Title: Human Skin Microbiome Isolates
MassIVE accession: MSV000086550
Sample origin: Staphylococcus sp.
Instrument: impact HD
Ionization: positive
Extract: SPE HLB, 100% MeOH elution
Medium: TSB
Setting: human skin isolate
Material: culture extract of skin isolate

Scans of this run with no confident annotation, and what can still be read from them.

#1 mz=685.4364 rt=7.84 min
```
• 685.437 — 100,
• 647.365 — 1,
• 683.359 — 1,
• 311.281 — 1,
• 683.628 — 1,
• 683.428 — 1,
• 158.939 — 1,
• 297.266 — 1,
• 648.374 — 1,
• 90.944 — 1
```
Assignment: The ion is C42H63NaO4P+. This ion alone may not settle the call.

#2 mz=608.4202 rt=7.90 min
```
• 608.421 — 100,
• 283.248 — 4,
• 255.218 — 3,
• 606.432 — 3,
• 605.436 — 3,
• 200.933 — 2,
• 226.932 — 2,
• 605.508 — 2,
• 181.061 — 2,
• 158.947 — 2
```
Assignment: Best ion formula, uncertain: C31H64NO6P2+. This scan alone may not settle the call.

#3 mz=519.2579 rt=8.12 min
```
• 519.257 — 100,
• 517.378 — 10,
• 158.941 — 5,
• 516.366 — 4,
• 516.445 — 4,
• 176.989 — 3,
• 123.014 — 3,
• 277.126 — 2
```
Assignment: Best ion formula, uncertain: C27H34F3N4O3+. This scan alone may not settle the call.

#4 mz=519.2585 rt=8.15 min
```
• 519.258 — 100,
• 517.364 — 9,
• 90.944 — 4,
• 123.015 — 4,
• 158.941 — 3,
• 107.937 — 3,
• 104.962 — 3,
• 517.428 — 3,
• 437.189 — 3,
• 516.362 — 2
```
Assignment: Best ion formula, uncertain: C27H34F3N4O3+. This scan alone may not settle the call.

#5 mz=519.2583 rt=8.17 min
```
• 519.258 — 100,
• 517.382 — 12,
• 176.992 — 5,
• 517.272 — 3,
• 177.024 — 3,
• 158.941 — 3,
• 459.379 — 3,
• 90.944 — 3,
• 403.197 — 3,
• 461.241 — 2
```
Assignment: Best ion formula, uncertain: C27H34F3N4O3+. This scan alone may not settle the call.

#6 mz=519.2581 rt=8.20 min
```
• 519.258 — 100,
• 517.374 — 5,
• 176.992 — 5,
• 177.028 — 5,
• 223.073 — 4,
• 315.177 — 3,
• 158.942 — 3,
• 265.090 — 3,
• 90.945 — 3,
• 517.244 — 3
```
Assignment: Best ion formula, uncertain: C27H34F3N4O3+. This scan alone may not settle the call.

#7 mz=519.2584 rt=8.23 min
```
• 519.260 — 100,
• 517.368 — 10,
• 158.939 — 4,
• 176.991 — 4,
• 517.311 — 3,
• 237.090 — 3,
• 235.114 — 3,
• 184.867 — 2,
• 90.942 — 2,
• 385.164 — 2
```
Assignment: Best ion formula, uncertain: C27H34F3N4O3+. This scan alone may not settle the call.

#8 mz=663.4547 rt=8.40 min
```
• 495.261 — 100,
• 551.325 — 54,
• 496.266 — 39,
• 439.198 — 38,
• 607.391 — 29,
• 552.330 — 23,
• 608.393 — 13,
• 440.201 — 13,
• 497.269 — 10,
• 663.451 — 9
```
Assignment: The ion is C42H64O4P+. This scan alone may not settle the call.

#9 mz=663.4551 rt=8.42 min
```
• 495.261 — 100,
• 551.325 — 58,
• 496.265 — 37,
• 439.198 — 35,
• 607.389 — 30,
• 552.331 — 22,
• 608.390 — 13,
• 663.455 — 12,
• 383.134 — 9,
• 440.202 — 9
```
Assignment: The ion is C42H64O4P+. This scan alone may not settle the call.

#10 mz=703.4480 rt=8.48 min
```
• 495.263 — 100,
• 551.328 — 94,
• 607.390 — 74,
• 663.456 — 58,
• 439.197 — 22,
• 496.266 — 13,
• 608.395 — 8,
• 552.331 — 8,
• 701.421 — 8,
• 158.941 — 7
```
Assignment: Best ion formula, uncertain: C42H65NaO5P+. Confidence 0.87.
Peak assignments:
  495.263: C28H41NaO4P+
  663.456: C42H64O4P+

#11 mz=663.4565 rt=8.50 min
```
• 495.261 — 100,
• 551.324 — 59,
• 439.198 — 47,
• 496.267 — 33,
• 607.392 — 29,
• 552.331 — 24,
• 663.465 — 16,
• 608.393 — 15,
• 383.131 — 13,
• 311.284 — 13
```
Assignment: The ion is C42H64O4P+. This scan alone may not settle the call.

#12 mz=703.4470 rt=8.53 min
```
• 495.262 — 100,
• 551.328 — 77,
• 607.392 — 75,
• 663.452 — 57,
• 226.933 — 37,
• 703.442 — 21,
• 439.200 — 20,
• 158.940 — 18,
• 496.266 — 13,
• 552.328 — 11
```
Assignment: Best ion formula, uncertain: C42H65NaO5P+. Confidence 0.87.
Peak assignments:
  439.200: C24H33NaO4P+
  495.262: C28H41NaO4P+
  607.392: C38H56O4P+
  703.442: C42H65NaO5P+ precursor

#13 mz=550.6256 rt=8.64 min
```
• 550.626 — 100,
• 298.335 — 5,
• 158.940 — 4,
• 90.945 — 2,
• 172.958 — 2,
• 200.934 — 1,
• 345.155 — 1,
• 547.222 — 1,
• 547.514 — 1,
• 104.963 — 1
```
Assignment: Likely inorganic or metal-containing ion. Confidence 0.80.

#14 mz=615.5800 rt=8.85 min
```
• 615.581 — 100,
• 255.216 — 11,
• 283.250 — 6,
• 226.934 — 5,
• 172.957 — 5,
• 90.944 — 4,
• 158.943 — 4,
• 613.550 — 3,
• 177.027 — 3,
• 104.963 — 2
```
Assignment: Likely inorganic or metal-containing ion. Confidence 0.80.

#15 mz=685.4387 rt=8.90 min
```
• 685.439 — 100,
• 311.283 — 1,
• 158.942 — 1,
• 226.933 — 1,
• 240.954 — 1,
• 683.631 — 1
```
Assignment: Best ion formula, uncertain: C42H63NaO4P+. This ion alone may not settle the call.
